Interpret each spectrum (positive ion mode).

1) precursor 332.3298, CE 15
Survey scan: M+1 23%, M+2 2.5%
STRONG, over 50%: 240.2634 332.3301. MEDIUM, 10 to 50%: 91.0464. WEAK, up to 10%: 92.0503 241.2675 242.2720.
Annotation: Ion formula C23H42N+; adduct and structure open. This scan alone may not settle the call. Eluted at 425 s.

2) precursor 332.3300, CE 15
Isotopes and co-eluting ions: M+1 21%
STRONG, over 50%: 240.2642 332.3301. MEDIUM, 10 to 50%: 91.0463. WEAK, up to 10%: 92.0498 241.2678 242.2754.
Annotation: Ion formula C23H42N+; adduct and structure open. This scan alone may not settle the call. Eluted at 428 s.

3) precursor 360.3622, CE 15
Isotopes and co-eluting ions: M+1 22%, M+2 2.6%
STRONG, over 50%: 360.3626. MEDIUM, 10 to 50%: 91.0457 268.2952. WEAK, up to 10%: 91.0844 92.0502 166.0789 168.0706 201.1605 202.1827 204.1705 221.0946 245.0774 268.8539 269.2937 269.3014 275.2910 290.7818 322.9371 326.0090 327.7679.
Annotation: Tentative composition C25H46N+. This scan alone may not settle the call. Eluted at 426 s.

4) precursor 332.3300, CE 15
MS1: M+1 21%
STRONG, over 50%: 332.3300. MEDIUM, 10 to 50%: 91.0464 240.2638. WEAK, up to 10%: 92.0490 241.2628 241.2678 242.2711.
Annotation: Ion formula C23H42N+; adduct and structure open. This scan alone may not settle the call. Eluted at 427 s.

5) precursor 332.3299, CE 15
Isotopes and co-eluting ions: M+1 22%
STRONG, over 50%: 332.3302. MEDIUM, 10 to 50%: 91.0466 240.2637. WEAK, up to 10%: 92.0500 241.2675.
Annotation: Ion formula C23H42N+; adduct and structure open. This scan alone may not settle the call. Eluted at 431 s.

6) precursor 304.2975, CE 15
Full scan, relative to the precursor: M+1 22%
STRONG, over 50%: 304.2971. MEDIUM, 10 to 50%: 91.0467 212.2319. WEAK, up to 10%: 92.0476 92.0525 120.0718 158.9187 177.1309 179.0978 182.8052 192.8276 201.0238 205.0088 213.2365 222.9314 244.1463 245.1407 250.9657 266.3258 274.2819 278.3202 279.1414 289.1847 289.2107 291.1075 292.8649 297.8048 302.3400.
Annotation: Ion formula C21H38N+; adduct and structure open. This scan alone may not settle the call. Eluted at 428 s.

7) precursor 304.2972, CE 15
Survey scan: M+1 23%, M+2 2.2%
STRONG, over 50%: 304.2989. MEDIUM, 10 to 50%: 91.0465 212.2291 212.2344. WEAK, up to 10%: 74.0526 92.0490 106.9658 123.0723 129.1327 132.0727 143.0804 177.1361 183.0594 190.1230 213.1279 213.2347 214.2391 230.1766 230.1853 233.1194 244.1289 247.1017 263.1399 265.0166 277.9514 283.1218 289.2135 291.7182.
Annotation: Ion formula C21H38N+; adduct and structure open. This scan alone may not settle the call. Eluted at 427 s.

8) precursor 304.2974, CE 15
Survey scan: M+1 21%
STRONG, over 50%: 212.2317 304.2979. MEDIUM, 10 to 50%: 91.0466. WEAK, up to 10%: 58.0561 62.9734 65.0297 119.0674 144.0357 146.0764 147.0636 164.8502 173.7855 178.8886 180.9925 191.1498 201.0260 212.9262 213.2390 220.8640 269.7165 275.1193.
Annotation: Ion formula C21H38N+; adduct and structure open. This scan alone may not settle the call. Eluted at 430 s.

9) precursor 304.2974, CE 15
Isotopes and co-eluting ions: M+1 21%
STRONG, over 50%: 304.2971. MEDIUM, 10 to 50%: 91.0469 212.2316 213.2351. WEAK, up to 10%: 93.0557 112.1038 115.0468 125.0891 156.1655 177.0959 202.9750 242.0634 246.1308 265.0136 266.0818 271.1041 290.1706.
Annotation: Ion formula C21H38N+; adduct and structure open. This scan alone may not settle the call. Eluted at 431 s.

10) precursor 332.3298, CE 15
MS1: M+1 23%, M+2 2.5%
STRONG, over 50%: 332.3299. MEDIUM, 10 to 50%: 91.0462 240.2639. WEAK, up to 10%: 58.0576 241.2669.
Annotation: Ion formula C23H42N+; adduct and structure open. This scan alone may not settle the call. Eluted at 426 s.

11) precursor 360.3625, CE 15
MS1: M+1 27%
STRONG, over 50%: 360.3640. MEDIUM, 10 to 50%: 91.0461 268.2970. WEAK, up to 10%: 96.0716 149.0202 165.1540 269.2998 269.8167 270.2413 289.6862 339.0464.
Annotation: [M]+ of C25H46N; probably Cetalkonium, CCCCCCCCCCCCCCCC[N+](C)(C)Cc1ccccc1 or a near isomer. This scan alone may not settle the call. Eluted at 430 s.
Peak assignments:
  360.3640 = precursor
  268.2970 = C18H38N+
Structure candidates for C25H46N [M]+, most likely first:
  Cetalkonium, CCCCCCCCCCCCCCCC[N+](C)(C)Cc1ccccc1: 77%
  not listed: 23%

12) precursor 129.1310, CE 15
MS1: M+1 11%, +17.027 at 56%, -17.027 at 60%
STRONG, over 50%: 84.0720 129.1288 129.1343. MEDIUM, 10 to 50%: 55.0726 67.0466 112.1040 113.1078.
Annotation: Precursor loses NH3 to 112.1040, C2H7N to 84.0720. Formula: undetermined. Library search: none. Eluted at 431 s.

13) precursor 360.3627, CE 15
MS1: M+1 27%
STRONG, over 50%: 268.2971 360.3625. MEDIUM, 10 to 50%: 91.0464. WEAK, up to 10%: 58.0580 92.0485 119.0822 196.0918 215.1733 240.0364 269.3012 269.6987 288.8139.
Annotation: Tentatively Cetalkonium, CCCCCCCCCCCCCCCC[N+](C)(C)Cc1ccccc1 or a related isomer (C25H46N, [M]+). Eluted at 428 s.
Peak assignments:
  360.3625 = precursor
  268.2971 = C18H38N+
Structure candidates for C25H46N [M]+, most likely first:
  Cetalkonium, CCCCCCCCCCCCCCCC[N+](C)(C)Cc1ccccc1: 65%
  not listed: 35%

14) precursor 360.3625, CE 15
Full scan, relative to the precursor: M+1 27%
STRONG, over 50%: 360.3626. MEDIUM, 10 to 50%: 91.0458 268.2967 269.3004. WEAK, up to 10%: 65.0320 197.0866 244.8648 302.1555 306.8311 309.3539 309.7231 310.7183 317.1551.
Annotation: Tentatively Cetalkonium, CCCCCCCCCCCCCCCC[N+](C)(C)Cc1ccccc1 or a related isomer (C25H46N, [M]+). Eluted at 430 s.
Peak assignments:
  360.3626 = precursor
  268.2967 = C18H38N+
Structure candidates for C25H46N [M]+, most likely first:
  Cetalkonium, CCCCCCCCCCCCCCCC[N+](C)(C)Cc1ccccc1: 65%
  not listed: 35%

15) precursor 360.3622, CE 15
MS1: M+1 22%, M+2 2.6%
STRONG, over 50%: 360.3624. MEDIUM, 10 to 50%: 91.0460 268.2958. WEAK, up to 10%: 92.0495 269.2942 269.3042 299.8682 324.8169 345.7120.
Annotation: Tentatively Cetalkonium, CCCCCCCCCCCCCCCC[N+](C)(C)Cc1ccccc1 or a related isomer (C25H46N, [M]+). Eluted at 427 s.
Peak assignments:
  360.3624 = precursor
  268.2958 = C18H38N+
Structure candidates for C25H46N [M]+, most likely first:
  Cetalkonium, CCCCCCCCCCCCCCCC[N+](C)(C)Cc1ccccc1: 65%
  not listed: 35%

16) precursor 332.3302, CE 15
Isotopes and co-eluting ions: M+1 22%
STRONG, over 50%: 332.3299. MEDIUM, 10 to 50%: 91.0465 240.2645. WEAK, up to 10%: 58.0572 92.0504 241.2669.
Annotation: Ion formula C23H42N+; adduct and structure open. This scan alone may not settle the call. Eluted at 430 s.

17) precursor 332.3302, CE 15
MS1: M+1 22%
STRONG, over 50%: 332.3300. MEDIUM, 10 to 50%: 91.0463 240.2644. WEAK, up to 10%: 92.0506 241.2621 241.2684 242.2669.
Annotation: Ion formula C23H42N+; adduct and structure open. This scan alone may not settle the call. Eluted at 429 s.

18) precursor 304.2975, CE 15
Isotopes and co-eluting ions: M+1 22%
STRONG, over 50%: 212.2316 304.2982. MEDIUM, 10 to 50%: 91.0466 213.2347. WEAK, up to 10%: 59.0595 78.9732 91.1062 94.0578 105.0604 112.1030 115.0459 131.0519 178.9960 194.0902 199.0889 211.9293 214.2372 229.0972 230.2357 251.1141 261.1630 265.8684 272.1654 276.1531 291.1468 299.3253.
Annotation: Ion formula C21H38N+; adduct and structure open. This scan alone may not settle the call. Some main peaks are unassigned, so the spectrum may be mixed. Eluted at 429 s.

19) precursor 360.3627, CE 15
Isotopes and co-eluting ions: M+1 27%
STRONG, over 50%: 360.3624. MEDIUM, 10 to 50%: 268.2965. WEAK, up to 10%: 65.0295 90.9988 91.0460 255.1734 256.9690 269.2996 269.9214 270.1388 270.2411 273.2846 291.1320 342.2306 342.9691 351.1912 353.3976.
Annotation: [M]+ of C25H46N; probably Cetalkonium, CCCCCCCCCCCCCCCC[N+](C)(C)Cc1ccccc1 or a near isomer. This scan alone may not settle the call. Eluted at 428 s.
Peak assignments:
  360.3624 = precursor
  268.2965 = C18H38N+
Structure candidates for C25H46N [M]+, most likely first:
  Cetalkonium, CCCCCCCCCCCCCCCC[N+](C)(C)Cc1ccccc1: 77%
  not listed: 23%

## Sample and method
Instrument: Waters SYNAPT G2-S
